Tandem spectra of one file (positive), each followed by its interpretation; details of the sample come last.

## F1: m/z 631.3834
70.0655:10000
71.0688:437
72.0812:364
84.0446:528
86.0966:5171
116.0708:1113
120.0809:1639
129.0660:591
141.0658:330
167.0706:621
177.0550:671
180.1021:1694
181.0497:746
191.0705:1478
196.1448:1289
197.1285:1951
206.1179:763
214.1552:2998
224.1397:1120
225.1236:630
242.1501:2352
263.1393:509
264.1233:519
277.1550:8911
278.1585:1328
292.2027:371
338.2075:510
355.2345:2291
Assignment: Low-mass fragments fit 167.0706 C9H11O3+, 129.0660 C5H9N2O2+, 120.0809 C8H10N+, 116.0708 C5H10NO2+, 86.0966 C5H12N+, 84.0446 C4H6NO+, 70.0655 C4H8N+. Elutes at 3.4 min.

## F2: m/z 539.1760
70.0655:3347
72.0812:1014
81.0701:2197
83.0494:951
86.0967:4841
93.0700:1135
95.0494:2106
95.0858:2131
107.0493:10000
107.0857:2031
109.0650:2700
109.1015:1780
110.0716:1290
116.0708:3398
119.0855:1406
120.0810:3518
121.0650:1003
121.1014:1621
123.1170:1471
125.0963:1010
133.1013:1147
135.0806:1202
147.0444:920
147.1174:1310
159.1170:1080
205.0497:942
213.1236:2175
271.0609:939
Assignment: Low-mass fragments fit 159.1170 C12H15+, 147.1174 C11H15+, 135.0806 C9H11O+, 133.1013 C10H13+, 125.0963 C8H13O+, 123.1170 C9H15+, 121.0650 C8H9O+, 120.0810 C8H10N+, 119.0855 C9H11+, 116.0708 C5H10NO2+, 110.0716 C5H8N3+, 109.1015 C8H13+, 109.0650 C7H9O+, 107.0857 C8H11+, 107.0493 C7H7O+, 95.0858 C7H11+, 95.0494 C6H7O+, 93.0700 C7H9+, 86.0967 C5H12N+, 83.0494 C5H7O+, 81.0701 C6H9+, 72.0812 C4H10N+, 70.0655 C4H8N+. Elutes at 3.1 min.

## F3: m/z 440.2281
70.0655:1740
72.0811:994
86.0966:920
104.1071:276
107.0493:747 [C7H7O+]
120.0809:378
128.1071:964
131.0493:629 [C9H7O+]
133.0650:283
137.0599:305
147.0442:330
151.0755:495 [C9H11O2+]
161.0599:824 [C10H9O2+]
163.0756:1840 [C10H11O2+]
167.0705:10000 [C9H11O3+]
168.0738:983
177.0910:338
179.0703:452 [C10H11O3+]
181.0860:487 [C10H13O3+]
187.0757:265
193.0861:2100 [C11H13O3+]
206.1178:1026 [C12H16NO2+]
226.0324:999
229.1550:1783
233.1176:356
243.1706:457
355.1544:513 [C21H23O5+ (CH11NO3 lost)]
405.1914:334
Assignment: Tentatively 5,5'-Dimethoxysecoisolariciresinol, COc1cc(CC(CO)C(CO)Cc2cc(OC)c(O)c(OC)c2)cc(OC)c1O (C22H30O8, [M+NH4]+). Class: Dibenzylbutane lignans. Elutes at 2.9 min.
Ranked candidates for C22H30O8 [M+NH4]+: 0.50 5,5'-Dimethoxysecoisolariciresinol, COc1cc(CC(CO)C(CO)Cc2cc(OC)c(O)c(OC)c2)cc(OC)c1O; 0.50 other

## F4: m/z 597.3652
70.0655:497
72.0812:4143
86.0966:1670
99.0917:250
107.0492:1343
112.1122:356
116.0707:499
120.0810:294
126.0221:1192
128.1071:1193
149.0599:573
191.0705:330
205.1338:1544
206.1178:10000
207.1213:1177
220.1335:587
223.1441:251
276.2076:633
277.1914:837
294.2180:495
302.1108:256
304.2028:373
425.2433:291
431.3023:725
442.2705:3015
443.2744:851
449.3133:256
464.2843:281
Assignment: Low-mass fragments fit 128.1071 C7H14NO+, 107.0492 C7H7O+, 86.0966 C5H12N+, 72.0812 C4H10N+. Ranked ion formulas (unconfirmed): C33H49N4O6+, score 0.17. Elutes at 3.3 min.

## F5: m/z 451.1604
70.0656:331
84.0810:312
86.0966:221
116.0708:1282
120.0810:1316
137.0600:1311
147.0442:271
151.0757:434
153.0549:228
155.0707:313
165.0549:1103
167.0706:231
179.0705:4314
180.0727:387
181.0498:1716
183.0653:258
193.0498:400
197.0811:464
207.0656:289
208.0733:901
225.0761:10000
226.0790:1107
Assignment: Low-mass fragments fit 137.0600 C8H9O2+, 120.0810 C8H10N+, 116.0708 C5H10NO2+. Elutes at 3.1 min.

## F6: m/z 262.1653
67.0547:4014 [C5H7+ (C7H17NO5 lost)]
81.0701:8477 [C6H9+ (C6H15NO5 lost)]
83.0858:2693 [C6H11+ (C6H13NO5 lost)]
93.0700:4055 [C7H9+ (C5H15NO5 lost)]
95.0856:2959 [C7H11+ (C5H13NO5 lost)]
107.0857:4707 [C8H11+ (C4H13NO5 lost)]
111.0806:3284 [C7H11O+ (C5H13NO4 lost)]
120.0809:2539
121.1013:6733
135.1171:2852 [C10H15+ (C2H9NO5 lost)]
139.1119:2520 [C9H15O+ (C3H9NO4 lost)]
149.0962:2499 [C10H13O+ (C2H11NO4 lost)]
149.1327:3093 [C11H17+ (CH7NO5 lost)]
159.1170:2603
163.1120:3557 [C11H15O+ (CH9NO4 lost)]
167.1069:3352 [C10H15O2+ (C2H9NO3 lost)]
167.1432:2896 [C11H19O+ (CH5NO4 lost)]
169.0862:9375 [C9H13O3+ (C3H11NO2 lost)]
177.1276:2462
181.1224:2546 [C11H17O2+ (CH7NO3 lost)]
185.1175:2844 [C10H17O3+ (C2H7NO2 lost)]
191.1068:2954 [C12H15O2+ (H9NO3 lost)]
195.1017:5034 [C11H15O3+ (CH9NO2 lost)]
195.1381:3506
209.1175:3579 [C12H17O3+ (2 H2O + NH3 lost)]
227.1280:10000 [C12H19O4+ (H2O + NH3 lost)]
227.1644:2324
245.1388:7031 [C12H21O5+ (NH3 lost)]
Assignment: Ion formula C12H24NO5+; adduct and structure open. This scan alone may not settle the call. Elutes at 3.0 min.

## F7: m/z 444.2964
57.0340:1443 [C3H5O+]
60.0813:3137 [C3H10N+]
67.0547:1035 [C5H7+]
71.0859:3008 [C5H11+]
79.0545:1564 [C6H7+]
81.0701:1461 [C6H9+]
85.0286:5117 [C4H5O2+]
85.0650:1179 [C5H9O+]
93.0700:1292 [C7H9+]
95.0857:2510 [C7H11+]
97.0649:990 [C6H9O+]
99.0806:2922 [C6H11O+]
105.0700:1033 [C8H9+]
107.0857:1780 [C8H11+]
109.0649:1835 [C7H9O+]
109.1014:1105 [C8H13+]
119.0857:1228 [C9H11+]
121.1013:1796
123.0806:1493 [C8H11O+]
131.0857:964 [C10H11+]
144.1021:1823 [C7H14NO2+]
151.0756:1276 [C9H11O2+]
155.1069:1235 [C9H15O2+]
223.1696:2229 [C14H23O2+]
253.1073:2954
367.2119:1003 [C20H31O6+ (C3H11NO lost)]
426.2855:1149 [C23H40NO6+ (H2O lost)]
444.2961:10000 [C23H42NO7+ (precursor)]
Assignment: A weak lead: CAR 16:2;O3, C23H41NO7, [M+H]+. Elutes at 3.3 min.

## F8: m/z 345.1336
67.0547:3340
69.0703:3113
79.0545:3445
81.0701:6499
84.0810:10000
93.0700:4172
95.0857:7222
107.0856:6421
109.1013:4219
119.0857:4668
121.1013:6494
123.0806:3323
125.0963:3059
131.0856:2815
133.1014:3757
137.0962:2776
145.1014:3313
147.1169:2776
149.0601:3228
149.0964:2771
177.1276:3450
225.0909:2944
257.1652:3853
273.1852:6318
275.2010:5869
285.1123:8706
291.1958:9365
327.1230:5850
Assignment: Mass differences fit H2O to 327.1230, C2H4O2 to 285.1123. Low-mass fragments fit 149.0964 C10H13O+, 147.1169 C11H15+, 145.1014 C11H13+, 137.0962 C9H13O+, 133.1014 C10H13+, 131.0856 C10H11+, 125.0963 C8H13O+, 123.0806 C8H11O+, 119.0857 C9H11+, 109.1013 C8H13+, 107.0856 C8H11+, 95.0857 C7H11+, 93.0700 C7H9+, 84.0810 C5H10N+, 81.0701 C6H9+, 79.0545 C6H7+, 69.0703 C5H9+, 67.0547 C5H7+. Elutes at 3.3 min.

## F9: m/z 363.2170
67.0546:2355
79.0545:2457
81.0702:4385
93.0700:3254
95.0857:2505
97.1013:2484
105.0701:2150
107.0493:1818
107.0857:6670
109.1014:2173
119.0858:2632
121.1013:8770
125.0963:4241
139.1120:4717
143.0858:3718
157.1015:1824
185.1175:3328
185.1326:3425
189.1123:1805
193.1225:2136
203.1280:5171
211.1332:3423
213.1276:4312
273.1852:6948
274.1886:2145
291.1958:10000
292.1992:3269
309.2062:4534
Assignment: Low-mass fragments fit 157.1015 C12H13+, 143.0858 C11H11+, 139.1120 C9H15O+, 125.0963 C8H13O+, 119.0858 C9H11+, 109.1014 C8H13+, 107.0857 C8H11+, 107.0493 C7H7O+, 105.0701 C8H9+, 97.1013 C7H13+, 95.0857 C7H11+, 93.0700 C7H9+, 81.0702 C6H9+, 79.0545 C6H7+, 67.0546 C5H7+. Elutes at 3.5 min.

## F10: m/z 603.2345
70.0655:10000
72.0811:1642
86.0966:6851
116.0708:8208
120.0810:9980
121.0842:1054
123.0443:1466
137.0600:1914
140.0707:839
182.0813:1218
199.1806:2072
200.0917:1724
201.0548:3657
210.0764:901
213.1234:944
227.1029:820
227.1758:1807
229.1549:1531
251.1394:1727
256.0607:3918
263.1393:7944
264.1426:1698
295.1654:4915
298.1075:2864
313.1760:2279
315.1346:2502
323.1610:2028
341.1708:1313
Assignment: Low-mass fragments fit 140.0707 C7H10NO2+, 137.0600 C8H9O2+, 123.0443 C7H7O2+, 120.0810 C8H10N+, 116.0708 C5H10NO2+, 86.0966 C5H12N+, 72.0811 C4H10N+, 70.0655 C4H8N+. Ranked ion formulas (unconfirmed): C33H35N2O9+, score 0.34. Elutes at 3.3 min.

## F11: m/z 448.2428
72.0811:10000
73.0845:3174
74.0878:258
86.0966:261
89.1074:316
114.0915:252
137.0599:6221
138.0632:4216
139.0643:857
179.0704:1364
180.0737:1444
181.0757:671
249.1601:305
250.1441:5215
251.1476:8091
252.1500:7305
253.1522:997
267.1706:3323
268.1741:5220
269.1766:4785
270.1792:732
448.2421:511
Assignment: Low-mass fragments fit 137.0599 C8H9O2+, 72.0811 C4H10N+. Elutes at 2.9 min.

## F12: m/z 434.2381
67.0546:571 [C5H7+]
79.0545:418 [C6H7+]
81.0701:975 [C6H9+]
83.0857:450 [C6H11+]
88.0394:516
93.0700:842 [C7H9+]
95.0857:808 [C7H11+]
97.1013:575 [C7H13+]
107.0856:568 [C8H11+]
109.1013:700 [C8H13+]
118.0863:612
119.0857:425 [C9H11+]
121.1013:559
122.0272:951
124.0395:959
125.0963:581 [C8H13O+]
135.0806:1052 [C9H11O+]
147.1171:442 [C11H15+]
173.1174:443 [C9H17O3+]
181.0861:10000 [C10H13O3+]
182.0894:1020
189.1123:407 [C9H17O4+]
204.1056:706
237.1488:4045 [C14H21O3+ (C6H15NO6 lost)]
238.1522:627
277.2166:1305 [C18H29O2+ (C2H7NO7 lost)]
295.2274:497 [C18H31O3+ (C2H5NO6 lost)]
398.2363:1122
Assignment: Tentative composition C20H36NO9+. This scan alone may not settle the call. Elutes at 3.4 min.

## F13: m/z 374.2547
69.0703:3843 [C5H9+]
81.0702:9702 [C6H9+]
85.0286:4216 [C4H5O2+]
86.0967:9014 [C5H12N+]
93.0701:5952 [C7H9+]
95.0493:3877 [C6H7O+]
95.0857:8125 [C7H11+]
99.0807:2686 [C6H11O+]
107.0857:7295 [C8H11+]
109.0650:4197 [C7H9O+]
109.1014:8540 [C8H13+]
111.0806:3440 [C7H11O+]
119.0857:3396 [C9H11+]
120.0809:5054 [C8H10N+]
121.1014:6768
123.1171:5190 [C9H15+]
133.1015:3284 [C10H13+]
135.1170:9517 [C10H15+]
137.0964:3081 [C9H13O+]
137.1327:2673 [C10H17+]
147.1171:2939 [C11H15+]
149.1327:3000 [C11H17+]
151.1121:3047 [C10H15O+]
153.1276:2849 [C10H17O+]
233.1651:5146
303.2322:2751
321.2431:3137
374.2545:10000 [C19H36NO6+ (precursor)]
Assignment: Likely formula C19H35NO6 ([M+H]+, ion C19H36NO6+). Class: Fatty Acyls. This scan alone may not settle the call. Elutes at 3.0 min.

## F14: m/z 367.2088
72.0812:1281
81.0702:331
93.0700:266
95.0856:281
103.0543:556 [C8H7+]
107.0493:433 [C7H7O+]
107.0856:231
109.1012:270
115.0868:444
119.0858:219
121.1014:300
131.0494:10000 [C9H7O+]
132.0527:966
133.1015:290
202.1228:1838
203.1263:297
219.1495:1958
220.1335:1121
220.1520:226
237.1600:1049
263.1393:554
367.2090:2440 [C18H32NaO6+ (precursor)]
Assignment: Tentative composition C18H32NaO6+. Elutes at 3.5 min.

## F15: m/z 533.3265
70.0655:2474 [C4H8N+]
81.0701:453 [C6H9+]
86.0966:2383 [C5H12N+]
107.0857:476 [C8H11+]
110.0714:448
116.0708:10000 [C5H10NO2+]
117.0738:441
120.0810:6997 [C8H10N+]
121.0844:573
121.1012:457
126.0221:3796 [C2H8NO3S+]
145.1015:505 [C11H13+]
147.1170:428 [C11H15+]
159.1170:600 [C12H15+]
199.1481:420 [C15H19+]
206.1178:1730 [C12H16NO2+]
208.0643:660 [C7H14NO4S+]
209.1327:804
213.1642:447 [C16H21+]
227.1434:716 [C16H19O+]
263.1394:1115 [C14H19N2O3+]
319.2426:1018
337.2532:1970
338.2569:444
368.2338:958
462.2678:1761 [C26H40NO4S+ (H9NO3 lost)]
463.2704:576
480.2787:651 [C26H42NO5S+ (2 H2O + NH3 lost)]
Assignment: [M+NH4]+ of C26H45NO7S; a weak lead is Taurocholic acid, CC(CCC(=O)NCCS(=O)(=O)O)C1CCC2C3C(O)CC4CC(O)CCC4(C)C3CC(O)C12C or something close to it. Class: Steroids and steroid derivatives. Elutes at 3.1 min.

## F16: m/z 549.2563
70.0655:1096 [C4H8N+]
86.0602:208
86.0966:1500 [C5H12N+]
116.0708:3918 [C5H10NO2+]
117.0740:211
120.0810:10000 [C8H10N+]
121.0843:844
126.0221:306
146.0814:836 [C6H12NO3+]
259.1657:518 [C12H23N2O4+]
263.1394:789 [C14H19N2O3+]
Assignment: Tentative composition C26H37N4O9+. Elutes at 3.0 min.

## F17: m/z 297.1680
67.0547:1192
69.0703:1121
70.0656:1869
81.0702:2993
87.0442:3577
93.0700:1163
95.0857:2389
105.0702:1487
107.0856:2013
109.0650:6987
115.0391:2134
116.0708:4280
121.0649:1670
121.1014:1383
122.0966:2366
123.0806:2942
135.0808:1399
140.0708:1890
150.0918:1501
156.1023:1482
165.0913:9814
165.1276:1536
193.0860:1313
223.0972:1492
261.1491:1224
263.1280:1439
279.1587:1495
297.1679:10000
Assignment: Mass differences fit H2O to 279.1587. Low-mass fragments fit 165.1276 C11H17O+, 165.0913 C10H13O2+, 150.0918 C9H12NO+, 123.0806 C8H11O+, 122.0966 C8H12N+, 121.0649 C8H9O+, 116.0708 C5H10NO2+, 115.0391 C5H7O3+, 109.0650 C7H9O+, 107.0856 C8H11+, 105.0702 C8H9+, 95.0857 C7H11+, 93.0700 C7H9+, 87.0442 C4H7O2+, 81.0702 C6H9+, 70.0656 C4H8N+, 69.0703 C5H9+, 67.0547 C5H7+. Elutes at 3.0 min.

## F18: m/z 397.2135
67.0547:936 [C5H7+]
69.0702:509 [C5H9+]
70.0655:472 [C4H8N+]
72.0811:588 [C4H10N+]
81.0701:1490 [C6H9+]
85.0286:1355 [C4H5O2+]
86.0966:2871 [C5H12N+]
93.0700:553 [C7H9+]
95.0856:1459 [C7H11+]
103.0543:577 [C8H7+]
107.0857:571 [C8H11+]
109.1014:1444 [C8H13+]
121.1013:541
123.1170:487 [C9H15+]
129.1023:491 [C6H13N2O+]
131.0493:10000 [C9H7O+]
132.0527:912
133.1014:450 [C10H13+]
155.1068:1205 [C9H15O2+]
173.1174:988 [C9H17O3+]
173.1324:421 [C13H17+]
216.1385:751 [C14H18NO+ (C9H11NO3 lost)]
233.1652:1724 [C14H21N2O+ (C9H8O3 lost)]
250.1445:462 [C14H20NO3+ (C9H9NO lost)]
267.1707:1098 [C14H23N2O3+ (C9H6O lost)]
279.2322:1661
280.2355:448
397.2147:1284 [C23H29N2O4+ (precursor)]
Assignment: Likely formula C23H28N2O4 ([M+H]+, ion C23H29N2O4+). This scan alone may not settle the call. Elutes at 3.5 min.
Ranked candidates for C23H28N2O4 [M+H]+: 0.13 COc1cc(CCC(=O)NCCCCNC(=O)C=Cc2ccccc2)ccc1O (in silico); 0.87 other

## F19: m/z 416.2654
57.0704:7412 [C4H9+]
60.0449:751 [C2H6NO+]
60.0813:3367 [C3H10N+]
67.0547:1085 [C5H7+]
72.0811:395 [C4H10N+]
81.0701:778 [C6H9+]
83.0493:1133 [C5H7O+]
85.0286:3738 [C4H5O2+]
86.0966:577 [C5H12N+]
88.0394:1188 [C3H6NO2+]
106.0500:2344 [C3H8NO3+]
109.1013:1755 [C8H13+]
111.0442:1735 [C6H7O2+]
127.1119:4260 [C8H15O+]
129.0547:564 [C6H9O3+]
144.1021:1334 [C7H14NO2+]
169.1225:4971 [C10H17O2+]
170.1257:515
177.1275:388 [C12H17O+]
195.1381:1250 [C12H19O2+]
210.1280:389 [C15H16N+]
228.0481:825
228.1597:784 [C12H22NO3+ (C9H16O4 lost)]
237.1488:659 [C14H21O3+ (C7H17NO4 lost)]
255.1596:415 [C14H23O4+ (C7H15NO3 lost)]
277.2163:410 [C18H29O2+ (C3H9NO5 lost)]
315.1706:390
416.2648:10000 [C21H38NO7+ (precursor)]
Assignment: Tentative composition C21H38NO7+. Elutes at 3.3 min.

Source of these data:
Species: Mus musculus
MS platform: Q Exactive
Method: C18 positive mode DDA Q Exactive
Material: feces
Study: Maternal Infant Mouse Antibiotics
Tags: antibiotics, milk
Repository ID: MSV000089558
